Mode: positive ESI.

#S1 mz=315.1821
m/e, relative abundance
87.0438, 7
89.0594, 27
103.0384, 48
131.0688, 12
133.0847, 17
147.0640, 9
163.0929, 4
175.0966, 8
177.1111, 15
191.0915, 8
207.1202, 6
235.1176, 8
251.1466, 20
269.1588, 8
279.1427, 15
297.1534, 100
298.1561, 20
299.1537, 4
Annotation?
Likely magnesium adduct ion: MgC15H31O3S+. Estimated probability 0.50. It comes off at 2.2 min.

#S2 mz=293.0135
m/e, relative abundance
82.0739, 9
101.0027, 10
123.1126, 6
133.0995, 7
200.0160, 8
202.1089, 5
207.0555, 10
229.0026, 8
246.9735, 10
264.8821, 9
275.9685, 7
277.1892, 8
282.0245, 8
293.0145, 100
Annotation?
Ion formula C9H10N4NaO2S2+; adduct and structure open. This ion alone may not settle the call. It comes off at 2.4 min.

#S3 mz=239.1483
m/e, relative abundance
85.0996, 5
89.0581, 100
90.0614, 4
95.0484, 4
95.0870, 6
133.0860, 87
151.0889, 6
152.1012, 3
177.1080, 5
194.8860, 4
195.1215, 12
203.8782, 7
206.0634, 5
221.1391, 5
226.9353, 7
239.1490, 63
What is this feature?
Ion formula C10H23O6+; adduct and structure open. A better scan would help confirm this. It comes off at 1.7 min.

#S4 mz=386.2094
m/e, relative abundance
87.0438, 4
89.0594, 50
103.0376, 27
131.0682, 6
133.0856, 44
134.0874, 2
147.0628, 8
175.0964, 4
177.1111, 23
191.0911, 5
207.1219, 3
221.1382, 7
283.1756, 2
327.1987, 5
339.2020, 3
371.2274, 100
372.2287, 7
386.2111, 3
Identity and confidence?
Likely magnesium adduct ion: MgC13H34N2O9+. Estimated probability 0.74. It comes off at 2.5 min.

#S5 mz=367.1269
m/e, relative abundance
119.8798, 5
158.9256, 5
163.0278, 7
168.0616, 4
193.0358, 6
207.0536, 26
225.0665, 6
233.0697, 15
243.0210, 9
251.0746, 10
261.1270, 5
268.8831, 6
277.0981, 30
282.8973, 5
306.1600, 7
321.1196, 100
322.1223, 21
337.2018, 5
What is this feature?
Ion formula probably C20H19N2O5+. A better scan would help confirm this. It comes off at 2.1 min.

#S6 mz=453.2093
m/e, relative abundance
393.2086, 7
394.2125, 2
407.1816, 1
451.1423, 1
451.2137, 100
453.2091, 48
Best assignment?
Ion formula C18H38KO10+; adduct and structure open. This ion alone may not settle the call. Some main peaks are unassigned, so the spectrum may be mixed. It comes off at 2.6 min.

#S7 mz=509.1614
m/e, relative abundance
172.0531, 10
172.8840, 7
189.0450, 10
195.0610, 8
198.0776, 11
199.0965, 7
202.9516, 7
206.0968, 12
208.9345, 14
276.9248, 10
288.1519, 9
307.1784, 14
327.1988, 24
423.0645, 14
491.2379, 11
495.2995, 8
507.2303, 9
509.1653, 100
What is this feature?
Ion formula probably C22H30NaO12+. A better scan would help confirm this. It comes off at 2.2 min.

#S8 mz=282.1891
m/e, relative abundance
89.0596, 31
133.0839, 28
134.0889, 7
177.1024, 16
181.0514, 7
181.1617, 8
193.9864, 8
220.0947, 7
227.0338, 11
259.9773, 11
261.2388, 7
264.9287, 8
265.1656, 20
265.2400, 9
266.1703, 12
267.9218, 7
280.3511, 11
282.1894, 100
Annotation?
Ion formula probably C12H28NO6+. A better scan would help confirm this. It comes off at 2.4 min.

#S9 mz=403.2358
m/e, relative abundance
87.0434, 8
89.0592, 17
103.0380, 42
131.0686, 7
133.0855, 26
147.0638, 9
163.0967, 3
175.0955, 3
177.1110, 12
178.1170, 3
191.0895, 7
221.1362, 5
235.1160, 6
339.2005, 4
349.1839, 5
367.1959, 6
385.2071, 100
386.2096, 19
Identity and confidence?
Likely magnesium adduct ion: MgC14H36N4O6Na+. Estimated probability 0.73. It comes off at 2.5 min.

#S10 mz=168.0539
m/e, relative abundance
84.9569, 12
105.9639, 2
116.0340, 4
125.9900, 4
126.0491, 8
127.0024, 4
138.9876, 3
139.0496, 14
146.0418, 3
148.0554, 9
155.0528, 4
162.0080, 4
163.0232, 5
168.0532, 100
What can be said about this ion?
Low-mass fragments fit 139.0496 C6H7N2O2+. It comes off at 2.2 min.

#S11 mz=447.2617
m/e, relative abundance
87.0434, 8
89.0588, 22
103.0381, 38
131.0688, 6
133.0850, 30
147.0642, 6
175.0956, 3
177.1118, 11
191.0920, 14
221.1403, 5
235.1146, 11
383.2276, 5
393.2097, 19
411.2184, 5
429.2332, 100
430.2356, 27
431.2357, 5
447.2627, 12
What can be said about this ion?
Low-mass fragments fit 103.0381 C4H7O3+, 89.0588 C4H9O2+, 87.0434 C4H7O2+. Commonly read as 89.0588 (polyethylene glycol unit), though other structures fit. It comes off at 2.6 min.

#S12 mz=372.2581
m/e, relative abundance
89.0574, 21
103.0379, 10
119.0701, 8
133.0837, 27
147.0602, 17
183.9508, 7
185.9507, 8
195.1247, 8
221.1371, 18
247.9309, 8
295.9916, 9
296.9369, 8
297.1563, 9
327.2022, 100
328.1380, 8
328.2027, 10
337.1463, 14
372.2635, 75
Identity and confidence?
Low-mass fragments fit 119.0701 C5H11O3+, 103.0379 C4H7O3+. It comes off at 2.3 min.

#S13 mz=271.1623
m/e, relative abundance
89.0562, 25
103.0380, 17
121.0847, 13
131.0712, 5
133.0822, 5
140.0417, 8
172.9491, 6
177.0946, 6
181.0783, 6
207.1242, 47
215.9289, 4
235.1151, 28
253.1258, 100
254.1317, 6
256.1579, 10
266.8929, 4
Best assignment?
Low-mass fragments fit 121.0847 C5H13O3+, 103.0380 C4H7O3+. It comes off at 1.8 min.

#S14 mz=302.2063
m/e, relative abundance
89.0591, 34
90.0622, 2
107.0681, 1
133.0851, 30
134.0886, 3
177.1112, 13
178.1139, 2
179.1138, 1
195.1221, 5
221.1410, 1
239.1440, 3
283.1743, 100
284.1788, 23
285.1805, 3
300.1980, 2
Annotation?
Likely magnesium adduct ion: MgC16H31O2Na+. Estimated probability 0.53. It comes off at 2.1 min.

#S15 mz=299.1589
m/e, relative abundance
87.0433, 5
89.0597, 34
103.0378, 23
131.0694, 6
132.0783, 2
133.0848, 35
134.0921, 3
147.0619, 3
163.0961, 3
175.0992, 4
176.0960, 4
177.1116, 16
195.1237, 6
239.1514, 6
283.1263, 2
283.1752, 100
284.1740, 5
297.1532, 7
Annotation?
Low-mass fragments fit 103.0378 C4H7O3+, 89.0597 C4H9O2+, 87.0433 C4H7O2+. Commonly read as 89.0597 (polyethylene glycol unit), though other structures fit. It comes off at 2.2 min.

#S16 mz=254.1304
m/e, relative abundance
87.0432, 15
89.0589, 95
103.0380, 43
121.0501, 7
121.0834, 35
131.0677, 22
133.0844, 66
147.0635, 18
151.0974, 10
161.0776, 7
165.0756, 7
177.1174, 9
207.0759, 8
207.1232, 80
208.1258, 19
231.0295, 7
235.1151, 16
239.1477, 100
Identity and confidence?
No annotation. It comes off at 1.8 min.

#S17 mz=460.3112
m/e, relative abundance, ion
89.0574, 12, 
107.0698, 4, C4H11O3+
131.0683, 3, 
133.0839, 9, 
149.0226, 3, C8H5O3+
177.1109, 4, 
243.1075, 3, C8H19O8+
321.0863, 3, 
327.2033, 3, 
371.2110, 3, 
411.6682, 3, 
412.7485, 3, 
415.2542, 46, C18H39O10+ (loss of C2H7N)
416.2606, 17, 
425.1830, 3, 
435.1212, 3, 
439.2130, 4, 
460.3107, 100, C20H46NO10+ precursor
Best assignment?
Likely formula C20H42O10 ([M+NH4]+, ion C20H46NO10+). Likely class: Organooxygen compounds. A better scan would help confirm this. Estimated probability 0.82. It comes off at 2.6 min.
Candidates for C20H42O10 [M+NH4]+, with the chance of each: PEG-10EO, CCOCCOCCOCCOCCOCCOCCOCCOCCOCCO (0.44) | something else (0.56)

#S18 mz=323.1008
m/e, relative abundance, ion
84.0811, 10, 
98.0414, 12, 
134.9740, 9, 
171.1414, 8, 
189.0479, 8, 
207.0531, 8, 
225.0340, 10, 
233.0677, 24, C12H11NO4+•
251.0807, 14, C15H11N2O2+ (loss of C3H4O2)
256.8828, 11, 
262.1319, 6, 
277.0951, 100, C17H13N2O2+ (loss of CH2O2)
278.0900, 10, 
282.9767, 8, 
295.1082, 6, C17H15N2O3+ (loss of CO)
295.9137, 9, 
306.1531, 6, 
315.8846, 9, 
Identity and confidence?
Ion formula probably C18H15N2O4+. A better scan would help confirm this. Estimated probability 0.70. It comes off at 1.7 min.

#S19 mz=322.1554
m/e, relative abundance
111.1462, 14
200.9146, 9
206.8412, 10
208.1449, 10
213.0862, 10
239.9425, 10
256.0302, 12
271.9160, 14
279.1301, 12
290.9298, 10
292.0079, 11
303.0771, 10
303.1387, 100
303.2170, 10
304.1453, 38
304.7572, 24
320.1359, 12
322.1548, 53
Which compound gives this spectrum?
Likely formula C19H19N3O2 ([M+H]+, ion C19H20N3O2+). It comes off at 1.9 min.

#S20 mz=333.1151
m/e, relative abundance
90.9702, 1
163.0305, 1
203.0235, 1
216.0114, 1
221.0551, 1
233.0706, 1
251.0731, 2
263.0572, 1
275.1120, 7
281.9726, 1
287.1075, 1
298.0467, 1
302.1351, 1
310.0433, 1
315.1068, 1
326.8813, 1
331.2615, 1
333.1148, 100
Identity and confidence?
Ion formula probably C12H22NaO9+. It comes off at 2.2 min.

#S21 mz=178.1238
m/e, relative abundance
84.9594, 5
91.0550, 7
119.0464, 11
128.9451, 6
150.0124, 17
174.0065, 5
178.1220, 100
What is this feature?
Ion formula C11H16NO+; adduct and structure open. A better scan would help confirm this. It comes off at 1.9 min.

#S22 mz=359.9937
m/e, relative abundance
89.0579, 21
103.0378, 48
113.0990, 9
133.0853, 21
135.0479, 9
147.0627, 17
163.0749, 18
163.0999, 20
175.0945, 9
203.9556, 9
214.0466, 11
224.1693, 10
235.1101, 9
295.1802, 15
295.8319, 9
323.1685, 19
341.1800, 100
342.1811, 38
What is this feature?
Low-mass fragments fit 103.0378 C4H7O3+. It comes off at 2.4 min.

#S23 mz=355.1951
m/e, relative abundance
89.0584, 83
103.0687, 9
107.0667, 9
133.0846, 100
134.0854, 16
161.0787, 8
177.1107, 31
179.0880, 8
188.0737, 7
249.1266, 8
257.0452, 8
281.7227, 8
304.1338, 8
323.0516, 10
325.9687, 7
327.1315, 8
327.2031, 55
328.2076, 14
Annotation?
Ion formula probably C15H31O9+. A better scan would help confirm this. It comes off at 2.6 min.

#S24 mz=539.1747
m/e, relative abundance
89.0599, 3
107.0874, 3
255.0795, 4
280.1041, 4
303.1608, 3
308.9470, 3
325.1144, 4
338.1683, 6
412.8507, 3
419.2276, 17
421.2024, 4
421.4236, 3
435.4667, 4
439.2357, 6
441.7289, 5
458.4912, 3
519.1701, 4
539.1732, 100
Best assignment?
Precursor loses HF to 519.1701. Low-mass fragments fit 89.0599 C4H9O2+. Commonly read as 89.0599 (polyethylene glycol unit), though other structures fit. It comes off at 2.4 min.

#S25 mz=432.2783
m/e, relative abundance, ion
89.0592, 35, C4H9O2+
103.0357, 2, 
109.1039, 2, 
133.0850, 35, C6H13O3+
134.0910, 2, 
175.1001, 2, 
177.1104, 28, 
178.1147, 2, 
221.1419, 7, 
265.1600, 5, 
283.1801, 2, 
328.1999, 2, 
371.2356, 4, 
372.2280, 3, 
415.2521, 100, C18H39O10+ (loss of NH3)
416.2536, 11, 
417.2580, 5, 
432.2792, 51, C18H42NO10+ precursor
Best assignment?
Ion formula probably C18H42NO10+. This ion alone may not settle the call. Estimated probability 0.83. It comes off at 2.6 min.

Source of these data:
Sample origin: Homo sapiens
Acquired on: maXis
Study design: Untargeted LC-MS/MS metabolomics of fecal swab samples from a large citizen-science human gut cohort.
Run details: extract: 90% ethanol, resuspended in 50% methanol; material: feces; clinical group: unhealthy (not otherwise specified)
Study: AmericanGut3K dataset
Tags: Fecal
